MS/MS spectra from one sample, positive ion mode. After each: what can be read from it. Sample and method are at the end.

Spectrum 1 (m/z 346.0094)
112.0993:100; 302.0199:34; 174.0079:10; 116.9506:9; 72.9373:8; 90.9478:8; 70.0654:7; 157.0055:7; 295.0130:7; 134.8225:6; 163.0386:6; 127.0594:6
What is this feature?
Neutral losses: CO2 to 302.0199. Low-mass fragments fit 70.0654 C4H8N+. tR 448 s.

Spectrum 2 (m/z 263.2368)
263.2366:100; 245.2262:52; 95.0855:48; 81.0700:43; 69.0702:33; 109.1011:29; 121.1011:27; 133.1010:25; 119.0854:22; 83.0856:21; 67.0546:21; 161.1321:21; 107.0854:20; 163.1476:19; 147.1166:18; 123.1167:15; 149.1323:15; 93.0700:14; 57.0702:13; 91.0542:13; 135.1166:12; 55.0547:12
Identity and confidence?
Composition C18H31O+; not identified further. (p = 1.00). tR 450 s.
Peak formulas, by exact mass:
263.2366: C18H31O+ precursor
245.2262: C18H29+
163.1476: C12H19+
161.1321: C12H17+
149.1323: C11H17+
147.1166: C11H15+
135.1166: C10H15+
133.1010: C10H13+
123.1167: C9H15+
121.1011: C9H13+
119.0854: C9H11+
109.1011: C8H13+
107.0854: C8H11+
95.0855: C7H11+
93.0700: C7H9+
91.0542: C7H7+
83.0856: C6H11+
81.0700: C6H9+
69.0702: C5H9+
67.0546: C5H7+
57.0702: C4H9+
55.0547: C4H7+

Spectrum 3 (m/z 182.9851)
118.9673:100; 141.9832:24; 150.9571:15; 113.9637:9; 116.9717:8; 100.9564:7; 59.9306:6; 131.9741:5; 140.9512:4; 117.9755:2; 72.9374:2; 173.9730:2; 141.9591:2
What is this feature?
Likely inorganic or metal-containing ion. (p = 0.80). tR 450 s.

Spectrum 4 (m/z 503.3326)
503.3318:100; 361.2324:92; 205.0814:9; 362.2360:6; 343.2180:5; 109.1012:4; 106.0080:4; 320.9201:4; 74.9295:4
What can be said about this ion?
Tentative formulas, best first: C25H47N2O8+ 0.24. tR 451 s.

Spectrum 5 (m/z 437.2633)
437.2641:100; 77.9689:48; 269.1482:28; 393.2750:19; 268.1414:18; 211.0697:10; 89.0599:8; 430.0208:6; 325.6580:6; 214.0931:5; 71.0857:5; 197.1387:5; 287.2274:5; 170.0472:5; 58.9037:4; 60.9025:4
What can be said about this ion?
Low-mass fragments fit 89.0599 C4H9O2+, 71.0857 C5H11+. Often a marker: 89.0599 (polyethylene glycol unit); isomers are possible. tR 451 s.

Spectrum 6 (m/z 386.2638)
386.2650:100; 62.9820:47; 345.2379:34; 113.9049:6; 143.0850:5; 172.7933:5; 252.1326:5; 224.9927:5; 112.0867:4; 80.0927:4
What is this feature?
Low-mass fragments fit 143.0850 C11H11+, 112.0867 C5H10N3+. tR 452 s.

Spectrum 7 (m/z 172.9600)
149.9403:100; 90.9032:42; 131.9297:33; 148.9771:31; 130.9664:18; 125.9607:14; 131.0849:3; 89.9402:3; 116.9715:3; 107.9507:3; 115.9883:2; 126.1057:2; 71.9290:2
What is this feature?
Likely inorganic or metal-containing ion. (p = 0.80). tR 453 s.

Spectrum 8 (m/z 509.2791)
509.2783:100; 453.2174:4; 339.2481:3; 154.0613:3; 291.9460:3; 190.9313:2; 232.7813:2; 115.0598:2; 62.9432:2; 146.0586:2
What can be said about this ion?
Composition C29H43NaO4P+; not identified further. Another ion of the same compound would help confirm this. tR 457 s.

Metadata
Organism: Homo sapiens
MS platform: Q Exactive
Preparation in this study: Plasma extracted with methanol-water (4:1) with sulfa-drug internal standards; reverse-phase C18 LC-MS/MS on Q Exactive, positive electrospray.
This injection: time: Visit1; method: C18 positive mode Q Exactive; material: blood plasma; sampling clock time: 5:20; extract: methanol-water (4:1); clinical group: sleep deprivation
Title: ONR Primary - Human-Plasma
